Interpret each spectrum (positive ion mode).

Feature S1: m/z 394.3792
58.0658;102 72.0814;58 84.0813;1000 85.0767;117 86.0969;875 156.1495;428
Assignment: Fragments with one fitting formula: 156.1495 C8H18N3+, 86.0969 C5H12N+, 85.0767 C4H9N2+, 84.0813 C5H10N+, 72.0814 C4H10N+, 58.0658 C3H8N+. Ranked ion formulas (unconfirmed): C24H48N3O+ (score 0.23, explains 81%). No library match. RT = 47 s

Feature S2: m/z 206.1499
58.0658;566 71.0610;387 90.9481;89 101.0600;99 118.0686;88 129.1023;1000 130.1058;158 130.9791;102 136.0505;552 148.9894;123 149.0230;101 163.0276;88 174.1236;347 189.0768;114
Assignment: Ion formula probably C8H20N3O3+. This scan alone may not settle the call. RT = 99 s.
Peak assignments: 174.1236 C7H16N3O2+ (loss of CH4O); 129.1023 C6H13N2O+ (loss of C2H7NO2); 101.0600 C5H9O2+; 71.0610 C3H7N2+; 58.0658 C3H8N+

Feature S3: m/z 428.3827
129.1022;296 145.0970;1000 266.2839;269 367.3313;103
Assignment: Ranked ion formulas (unconfirmed): C24H50N3O3+ (score 0.61, explains 74%). If right, neutral C24H49N3O3, [M+H]+. Under C24H50N3O3+: fragments: 266.2839 C18H36N+, 145.0970 C6H13N2O2+, 129.1022 C6H13N2O+. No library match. RT = 45 s

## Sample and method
Source given for the study: environmental samples
This injection: method: carboxylic derivatization
Dataset: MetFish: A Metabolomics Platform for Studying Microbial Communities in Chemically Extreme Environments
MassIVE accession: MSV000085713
